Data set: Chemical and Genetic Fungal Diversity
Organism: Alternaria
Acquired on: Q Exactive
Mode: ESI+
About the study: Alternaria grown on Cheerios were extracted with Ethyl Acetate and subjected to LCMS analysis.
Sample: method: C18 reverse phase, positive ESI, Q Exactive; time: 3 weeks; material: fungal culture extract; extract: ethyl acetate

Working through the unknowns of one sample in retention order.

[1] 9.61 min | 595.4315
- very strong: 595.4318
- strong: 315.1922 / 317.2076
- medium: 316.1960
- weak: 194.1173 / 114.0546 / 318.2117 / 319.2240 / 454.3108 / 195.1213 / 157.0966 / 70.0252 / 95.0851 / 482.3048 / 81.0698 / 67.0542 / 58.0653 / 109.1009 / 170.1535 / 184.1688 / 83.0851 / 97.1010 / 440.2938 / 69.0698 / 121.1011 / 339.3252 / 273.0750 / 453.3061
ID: Best ion formula, uncertain: C36H60NaO5+.
Peak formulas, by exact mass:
- 95.0851 C7H11+
- 195.1213 C8H19O5+
- 315.1922 C18H28NaO3+
- 317.2076 C18H30NaO3+
- 319.2240 C18H32NaO3+
- 595.4318 C36H60NaO5+ (precursor)

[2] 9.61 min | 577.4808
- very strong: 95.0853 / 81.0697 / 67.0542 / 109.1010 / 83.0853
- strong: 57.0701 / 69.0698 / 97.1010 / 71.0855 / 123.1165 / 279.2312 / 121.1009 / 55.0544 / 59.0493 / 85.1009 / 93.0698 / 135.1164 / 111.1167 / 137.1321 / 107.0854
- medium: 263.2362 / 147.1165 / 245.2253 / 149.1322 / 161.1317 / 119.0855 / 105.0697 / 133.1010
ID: Best ion formula, uncertain: C36H65O5+. This scan alone may not settle the call.
Peak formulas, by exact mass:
- 55.0544 C4H7+
- 57.0701 C4H9+
- 59.0493 C3H7O+
- 67.0542 C5H7+
- 69.0698 C5H9+
- 71.0855 C5H11+
- 81.0697 C6H9+
- 83.0853 C6H11+
- 85.1009 C6H13+
- 93.0698 C7H9+
- 95.0853 C7H11+
- 97.1010 C7H13+
- 105.0697 C8H9+
- 107.0854 C8H11+
- 109.1010 C8H13+
- 111.1167 C8H15+
- 119.0855 C9H11+
- 121.1009 C9H13+
- 123.1165 C9H15+
- 133.1010 C10H13+
- 135.1164 C10H15+
- 137.1321 C10H17+
- 147.1165 C11H15+
- 149.1322 C11H17+
- 161.1317 C12H17+
- 245.2253 C18H29+
- 263.2362 C18H31O+
- 279.2312 C18H31O2+

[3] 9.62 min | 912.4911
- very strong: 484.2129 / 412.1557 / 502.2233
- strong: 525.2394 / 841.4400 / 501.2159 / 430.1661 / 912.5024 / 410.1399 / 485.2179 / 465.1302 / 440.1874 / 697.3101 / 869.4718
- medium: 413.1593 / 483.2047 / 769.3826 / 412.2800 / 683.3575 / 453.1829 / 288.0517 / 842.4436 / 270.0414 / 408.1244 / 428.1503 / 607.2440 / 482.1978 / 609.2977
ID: Unknown.

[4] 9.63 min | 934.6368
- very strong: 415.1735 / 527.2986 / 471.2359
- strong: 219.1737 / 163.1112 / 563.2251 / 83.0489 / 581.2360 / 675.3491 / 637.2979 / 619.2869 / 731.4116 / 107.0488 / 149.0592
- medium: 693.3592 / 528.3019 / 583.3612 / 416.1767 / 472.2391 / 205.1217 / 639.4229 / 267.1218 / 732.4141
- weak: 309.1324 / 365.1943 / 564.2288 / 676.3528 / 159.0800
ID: Likely CC(C)(C)c1cc(CCC(=O)OCC(CO)(COC(=O)CCc2cc(C(C)(C)C)c(O)c(C(C)(C)C)c2)COC(=O)CCc2cc(C(C)(C)C)c(O)c(C(C)(C)C)c2)cc(C(C)(C)C)c1O (C56H84O10, [M+NH4]+).
Possible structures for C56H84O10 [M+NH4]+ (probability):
- CC(C)(C)c1cc(CCC(=O)OCC(CO)(COC(=O)CCc2cc(C(C)(C)C)c(O)c(C(C)(C)C)c2)COC(=O)CCc2cc(C(C)(C)C)c(O)c(C(C)(C)C)c2)cc(C(C)(C)C)c1O (0.75)
- something else (0.25)
Peak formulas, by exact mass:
- 83.0489 C5H7O+
- 107.0488 C7H7O+ hydroxybenzyl
- 149.0592 C9H9O2+
- 163.1112 C11H15O+
- 205.1217 C13H17O2+
- 219.1737 C15H23O+
- 267.1218 C14H19O5+
- 415.1735 C23H27O7+
- 471.2359 C27H35O7+
- 527.2986 C31H43O7+
- 581.2360 C32H37O10+
- 583.3612 C35H51O7+
- 637.2979 C36H45O10+
- 639.4229 C39H59O7+
- 693.3592 C40H53O10+

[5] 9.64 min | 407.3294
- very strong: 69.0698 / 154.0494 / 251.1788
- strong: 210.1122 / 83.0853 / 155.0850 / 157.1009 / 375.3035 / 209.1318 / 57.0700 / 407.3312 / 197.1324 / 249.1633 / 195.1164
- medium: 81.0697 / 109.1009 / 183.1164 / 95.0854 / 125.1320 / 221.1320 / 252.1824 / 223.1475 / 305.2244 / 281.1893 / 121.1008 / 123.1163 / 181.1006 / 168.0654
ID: Best ion formula, uncertain: C29H43O+.
Possible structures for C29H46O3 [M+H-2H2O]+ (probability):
- COC1C=C2C(=CCC3(C)C2CCC3C(C)C=CC(C)C(C)C)C2(C)CCC(O)CC12O (0.17)
- something else (0.83)
Peak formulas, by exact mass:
- 57.0700 C4H9+
- 69.0698 C5H9+
- 81.0697 C6H9+
- 83.0853 C6H11+
- 95.0854 C7H11+
- 109.1009 C8H13+
- 121.1008 C9H13+
- 123.1163 C9H15+
- 125.1320 C9H17+
- 155.0850 C12H11+
- 157.1009 C12H13+
- 181.1006 C14H13+
- 183.1164 C14H15+
- 195.1164 C15H15+
- 197.1324 C15H17+
- 209.1318 C16H17+
- 221.1320 C17H17+
- 223.1475 C17H19+
- 249.1633 C19H21+
- 251.1788 C19H23+
- 281.1893 C20H25O+
- 375.3035 C28H39+ loss of CH4O
- 407.3312 C29H43O+ (precursor)

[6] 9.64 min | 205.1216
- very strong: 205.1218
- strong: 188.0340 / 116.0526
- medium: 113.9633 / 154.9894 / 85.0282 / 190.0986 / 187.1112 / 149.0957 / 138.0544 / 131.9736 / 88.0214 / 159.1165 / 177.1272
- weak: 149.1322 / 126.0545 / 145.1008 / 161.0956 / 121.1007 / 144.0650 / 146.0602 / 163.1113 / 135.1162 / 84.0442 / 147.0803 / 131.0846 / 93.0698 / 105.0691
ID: Ion formula C13H17O2+; adduct and structure open. This scan alone may not settle the call.

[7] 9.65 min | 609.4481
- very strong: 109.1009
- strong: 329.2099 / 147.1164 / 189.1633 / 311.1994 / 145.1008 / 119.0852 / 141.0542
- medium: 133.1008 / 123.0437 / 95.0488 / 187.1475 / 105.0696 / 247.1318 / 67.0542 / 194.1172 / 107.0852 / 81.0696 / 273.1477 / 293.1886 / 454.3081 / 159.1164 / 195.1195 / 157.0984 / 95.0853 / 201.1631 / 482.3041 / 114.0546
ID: Best ion formula, uncertain: C39H61O5+. This scan alone may not settle the call.
Peak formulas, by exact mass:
- 67.0542 C5H7+
- 81.0696 C6H9+
- 95.0488 C6H7O+
- 95.0853 C7H11+
- 105.0696 C8H9+
- 107.0852 C8H11+
- 109.1009 C8H13+
- 119.0852 C9H11+
- 123.0437 C7H7O2+
- 133.1008 C10H13+
- 141.0542 C7H9O3+
- 145.1008 C11H13+
- 147.1164 C11H15+
- 159.1164 C12H15+
- 187.1475 C14H19+
- 189.1633 C14H21+
- 201.1631 C15H21+
- 247.1318 C15H19O3+
- 273.1477 C17H21O3+
- 293.1886 C21H25O+
- 311.1994 C21H27O2+
- 329.2099 C21H29O3+

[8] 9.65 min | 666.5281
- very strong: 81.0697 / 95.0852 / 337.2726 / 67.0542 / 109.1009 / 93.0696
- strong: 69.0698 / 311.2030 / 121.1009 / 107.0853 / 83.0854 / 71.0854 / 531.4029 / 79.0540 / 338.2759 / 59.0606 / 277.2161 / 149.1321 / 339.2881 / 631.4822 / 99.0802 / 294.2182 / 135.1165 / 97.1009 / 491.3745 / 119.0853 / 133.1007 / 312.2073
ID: Best ion formula, uncertain: C39H72NO7+. This scan alone may not settle the call.
Possible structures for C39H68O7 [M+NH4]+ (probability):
- Uvaricin, CCCCCCCCCCC(OC(C)=O)C1CCC(C2CCC(C(O)CCCCCCCCCCCCC3=CC(C)OC3=O)O2)O1 (0.30)
- something else (0.70)
Peak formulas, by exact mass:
- 67.0542 C5H7+
- 69.0698 C5H9+
- 71.0854 C5H11+
- 79.0540 C6H7+
- 81.0697 C6H9+
- 83.0854 C6H11+
- 93.0696 C7H9+
- 95.0852 C7H11+
- 97.1009 C7H13+
- 99.0802 C6H11O+
- 107.0853 C8H11+
- 109.1009 C8H13+
- 119.0853 C9H11+
- 121.1009 C9H13+
- 133.1007 C10H13+
- 135.1165 C10H15+
- 149.1321 C11H17+
- 277.2161 C18H29O2+
- 294.2182 C18H30O3+•
- 312.2073 C21H28O2+•
- 337.2726 C21H37O3+
- 339.2881 C21H39O3+

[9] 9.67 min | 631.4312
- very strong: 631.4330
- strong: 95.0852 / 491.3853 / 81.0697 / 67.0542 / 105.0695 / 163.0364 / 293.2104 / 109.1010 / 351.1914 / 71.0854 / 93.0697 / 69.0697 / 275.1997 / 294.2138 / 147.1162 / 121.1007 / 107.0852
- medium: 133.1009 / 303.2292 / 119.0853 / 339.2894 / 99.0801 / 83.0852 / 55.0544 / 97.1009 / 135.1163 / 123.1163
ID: Best ion formula, uncertain: C39H60NaO5+.
Peak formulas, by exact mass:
- 55.0544 C4H7+
- 67.0542 C5H7+
- 69.0697 C5H9+
- 71.0854 C5H11+
- 81.0697 C6H9+
- 83.0852 C6H11+
- 93.0697 C7H9+
- 95.0852 C7H11+
- 97.1009 C7H13+
- 99.0801 C6H11O+
- 105.0695 C8H9+
- 107.0852 C8H11+
- 109.1010 C8H13+
- 119.0853 C9H11+
- 121.1007 C9H13+
- 123.1163 C9H15+
- 133.1009 C10H13+
- 135.1163 C10H15+
- 147.1162 C11H15+
- 163.0364 C7H8NaO3+
- 275.1997 C18H27O2+
- 293.2104 C18H29O3+
- 303.2292 C18H32NaO2+
- 339.2894 C21H39O3+
- 351.1914 C21H28NaO3+
- 631.4330 C39H60NaO5+ (precursor)

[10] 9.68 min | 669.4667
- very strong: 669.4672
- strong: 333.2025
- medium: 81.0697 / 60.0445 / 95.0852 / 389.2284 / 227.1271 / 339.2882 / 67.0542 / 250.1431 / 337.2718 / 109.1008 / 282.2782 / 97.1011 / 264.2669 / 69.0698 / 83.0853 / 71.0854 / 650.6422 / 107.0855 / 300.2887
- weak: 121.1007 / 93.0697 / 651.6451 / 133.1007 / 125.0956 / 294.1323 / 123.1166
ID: Best ion formula, uncertain: C39H66NaO7+. This ion alone may not settle the call.
Peak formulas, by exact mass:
- 67.0542 C5H7+
- 69.0698 C5H9+
- 71.0854 C5H11+
- 81.0697 C6H9+
- 83.0853 C6H11+
- 93.0697 C7H9+
- 95.0852 C7H11+
- 97.1011 C7H13+
- 107.0855 C8H11+
- 109.1008 C8H13+
- 121.1007 C9H13+
- 123.1166 C9H15+
- 125.0956 C8H13O+
- 133.1007 C10H13+
- 227.1271 C12H19O4+
- 333.2025 C18H30NaO4+
- 337.2718 C21H37O3+
- 339.2882 C21H39O3+
- 389.2284 C21H34NaO5+
- 669.4672 C39H66NaO7+ (precursor)

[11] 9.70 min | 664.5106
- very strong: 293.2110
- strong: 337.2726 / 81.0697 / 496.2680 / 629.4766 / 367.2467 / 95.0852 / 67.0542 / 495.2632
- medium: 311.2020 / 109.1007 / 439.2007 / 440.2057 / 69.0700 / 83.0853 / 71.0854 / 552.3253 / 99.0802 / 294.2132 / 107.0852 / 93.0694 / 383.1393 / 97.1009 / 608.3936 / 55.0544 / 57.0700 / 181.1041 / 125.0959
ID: Best ion formula, uncertain: C39H70NO7+. This scan alone may not settle the call.
Peak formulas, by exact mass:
- 55.0544 C4H7+
- 57.0700 C4H9+
- 67.0542 C5H7+
- 69.0700 C5H9+
- 71.0854 C5H11+
- 81.0697 C6H9+
- 83.0853 C6H11+
- 93.0694 C7H9+
- 95.0852 C7H11+
- 97.1009 C7H13+
- 99.0802 C6H11O+
- 107.0852 C8H11+
- 109.1007 C8H13+
- 125.0959 C8H13O+
- 293.2110 C18H29O3+
- 337.2726 C21H37O3+
- 367.2467 C21H35O5+
- 629.4766 C39H65O6+ loss of H2O + NH3

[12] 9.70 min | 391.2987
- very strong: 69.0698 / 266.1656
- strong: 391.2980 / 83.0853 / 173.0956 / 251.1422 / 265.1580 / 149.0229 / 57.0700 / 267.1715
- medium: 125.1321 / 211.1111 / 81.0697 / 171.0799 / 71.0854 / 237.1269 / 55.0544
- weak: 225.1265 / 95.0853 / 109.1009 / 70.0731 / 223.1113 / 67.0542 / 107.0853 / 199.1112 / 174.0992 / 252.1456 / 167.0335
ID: Best ion formula, uncertain: C28H39O+. This ion alone may not settle the call.
Peak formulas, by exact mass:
- 55.0544 C4H7+
- 57.0700 C4H9+
- 69.0698 C5H9+
- 71.0854 C5H11+
- 81.0697 C6H9+
- 83.0853 C6H11+
- 125.1321 C9H17+
- 171.0799 C12H11O+
- 173.0956 C12H13O+
- 211.1111 C15H15O+
- 237.1269 C17H17O+
- 251.1422 C18H19O+
- 265.1580 C19H21O+
- 266.1656 C19H22O+•
- 391.2980 C28H39O+ (precursor)

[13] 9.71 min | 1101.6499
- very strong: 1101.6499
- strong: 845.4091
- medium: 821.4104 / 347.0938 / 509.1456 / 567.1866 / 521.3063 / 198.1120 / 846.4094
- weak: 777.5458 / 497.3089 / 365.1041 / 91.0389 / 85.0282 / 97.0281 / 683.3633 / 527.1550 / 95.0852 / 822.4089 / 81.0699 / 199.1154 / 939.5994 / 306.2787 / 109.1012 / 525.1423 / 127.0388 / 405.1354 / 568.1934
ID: Neutral losses: C12H20O10 to 777.5458. Low-mass fragments fit 97.0281 C5H5O2+, 95.0852 C7H11+, 91.0389 C3H7O3+, 85.0282 C4H5O2+, 81.0699 C6H9+.

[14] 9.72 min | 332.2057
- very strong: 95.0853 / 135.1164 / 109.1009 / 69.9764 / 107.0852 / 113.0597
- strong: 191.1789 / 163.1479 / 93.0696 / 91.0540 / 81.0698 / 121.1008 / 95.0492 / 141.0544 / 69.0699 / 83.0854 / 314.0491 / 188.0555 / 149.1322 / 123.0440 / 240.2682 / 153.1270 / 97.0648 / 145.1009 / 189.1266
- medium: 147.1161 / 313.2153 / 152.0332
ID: Best ion formula, uncertain: C16H30NO6+. This scan alone may not settle the call.
Peak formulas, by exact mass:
- 69.0699 C5H9+
- 81.0698 C6H9+
- 83.0854 C6H11+
- 91.0540 C7H7+
- 93.0696 C7H9+
- 95.0492 C6H7O+
- 95.0853 C7H11+
- 97.0648 C6H9O+
- 107.0852 C8H11+
- 109.1009 C8H13+
- 113.0597 C6H9O2+
- 121.1008 C9H13+
- 123.0440 C7H7O2+
- 135.1164 C10H15+
- 141.0544 C7H9O3+
- 145.1009 C11H13+
- 147.1161 C11H15+
- 149.1322 C11H17+
- 152.0332 C7H6NO3+
- 153.1270 C10H17O+
- 163.1479 C12H19+
- 188.0555 C7H10NO5+
- 189.1266 C13H17O+
- 191.1789 C14H23+

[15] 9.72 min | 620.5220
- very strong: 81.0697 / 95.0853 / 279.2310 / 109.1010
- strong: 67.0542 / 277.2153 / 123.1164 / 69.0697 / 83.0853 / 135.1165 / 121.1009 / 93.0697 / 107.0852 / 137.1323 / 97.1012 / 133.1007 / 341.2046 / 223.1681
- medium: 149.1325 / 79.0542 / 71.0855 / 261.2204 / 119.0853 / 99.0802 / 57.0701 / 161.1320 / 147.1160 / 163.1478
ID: Likely formula C38H66O5 ([M+NH4]+, ion C38H70NO5+).
Peak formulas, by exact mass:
- 57.0701 C4H9+
- 67.0542 C5H7+
- 69.0697 C5H9+
- 71.0855 C5H11+
- 79.0542 C6H7+
- 81.0697 C6H9+
- 83.0853 C6H11+
- 93.0697 C7H9+
- 95.0853 C7H11+
- 97.1012 C7H13+
- 99.0802 C6H11O+
- 107.0852 C8H11+
- 109.1010 C8H13+
- 119.0853 C9H11+
- 121.1009 C9H13+
- 123.1164 C9H15+
- 133.1007 C10H13+
- 135.1165 C10H15+
- 137.1323 C10H17+
- 147.1160 C11H15+
- 149.1325 C11H17+
- 161.1320 C12H17+
- 163.1478 C12H19+
- 223.1681 C14H23O2+
- 261.2204 C18H29O+
- 277.2153 C18H29O2+
- 279.2310 C18H31O2+

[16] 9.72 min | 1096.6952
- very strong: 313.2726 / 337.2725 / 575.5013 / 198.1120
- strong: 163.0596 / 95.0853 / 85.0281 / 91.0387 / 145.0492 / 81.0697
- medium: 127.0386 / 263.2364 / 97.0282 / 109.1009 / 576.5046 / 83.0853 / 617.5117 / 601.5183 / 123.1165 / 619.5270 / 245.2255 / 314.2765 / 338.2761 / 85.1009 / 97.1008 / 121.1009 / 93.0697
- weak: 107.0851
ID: Low-mass fragments fit 163.0596 C6H11O5+, 145.0492 C6H9O4+, 127.0386 C6H7O3+, 123.1165 C9H15+, 121.1009 C9H13+, 109.1009 C8H13+, 97.1008 C7H13+, 97.0282 C5H5O2+, 95.0853 C7H11+, 91.0387 C3H7O3+, 85.1009 C6H13+, 85.0281 C4H5O2+, 83.0853 C6H11+, 81.0697 C6H9+.

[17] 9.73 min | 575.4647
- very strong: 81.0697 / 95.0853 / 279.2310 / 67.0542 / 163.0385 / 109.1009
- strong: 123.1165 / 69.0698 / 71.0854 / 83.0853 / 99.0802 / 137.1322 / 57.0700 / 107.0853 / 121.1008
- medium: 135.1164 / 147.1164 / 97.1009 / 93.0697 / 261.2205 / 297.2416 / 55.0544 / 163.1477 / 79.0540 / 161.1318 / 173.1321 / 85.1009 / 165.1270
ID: Best ion formula, uncertain: C36H63O5+. This scan alone may not settle the call.
Peak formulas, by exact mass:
- 55.0544 C4H7+
- 57.0700 C4H9+
- 67.0542 C5H7+
- 69.0698 C5H9+
- 71.0854 C5H11+
- 79.0540 C6H7+
- 81.0697 C6H9+
- 83.0853 C6H11+
- 85.1009 C6H13+
- 93.0697 C7H9+
- 95.0853 C7H11+
- 97.1009 C7H13+
- 99.0802 C6H11O+
- 107.0853 C8H11+
- 109.1009 C8H13+
- 121.1008 C9H13+
- 123.1165 C9H15+
- 135.1164 C10H15+
- 137.1322 C10H17+
- 147.1164 C11H15+
- 161.1318 C12H17+
- 163.0385 C9H7O3+
- 163.1477 C12H19+
- 165.1270 C11H17O+
- 173.1321 C13H17+
- 261.2205 C18H29O+
- 279.2310 C18H31O2+
- 297.2416 C18H33O3+

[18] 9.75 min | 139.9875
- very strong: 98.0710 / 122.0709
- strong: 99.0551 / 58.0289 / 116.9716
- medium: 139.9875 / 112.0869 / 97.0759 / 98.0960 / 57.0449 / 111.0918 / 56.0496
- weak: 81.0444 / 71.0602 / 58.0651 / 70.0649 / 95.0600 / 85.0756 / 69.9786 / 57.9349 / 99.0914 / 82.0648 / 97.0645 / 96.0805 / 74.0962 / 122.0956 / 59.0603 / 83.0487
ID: Unknown.

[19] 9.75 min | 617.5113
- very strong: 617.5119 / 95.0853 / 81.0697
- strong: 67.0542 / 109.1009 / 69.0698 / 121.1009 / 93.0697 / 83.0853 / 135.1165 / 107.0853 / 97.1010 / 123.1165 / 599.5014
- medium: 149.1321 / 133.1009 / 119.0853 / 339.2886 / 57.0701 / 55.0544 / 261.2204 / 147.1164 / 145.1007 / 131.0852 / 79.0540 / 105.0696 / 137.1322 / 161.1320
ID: Best ion formula, uncertain: C39H69O5+.
Peak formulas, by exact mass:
- 55.0544 C4H7+
- 57.0701 C4H9+
- 67.0542 C5H7+
- 69.0698 C5H9+
- 79.0540 C6H7+
- 81.0697 C6H9+
- 83.0853 C6H11+
- 93.0697 C7H9+
- 95.0853 C7H11+
- 97.1010 C7H13+
- 105.0696 C8H9+
- 107.0853 C8H11+
- 109.1009 C8H13+
- 119.0853 C9H11+
- 121.1009 C9H13+
- 123.1165 C9H15+
- 131.0852 C10H11+
- 133.1009 C10H13+
- 135.1165 C10H15+
- 137.1322 C10H17+
- 145.1007 C11H13+
- 147.1164 C11H15+
- 149.1321 C11H17+
- 161.1320 C12H17+
- 261.2204 C18H29O+
- 339.2886 C21H39O3+
- 599.5014 C39H67O4+ loss of H2O
- 617.5119 C39H69O5+ (precursor)
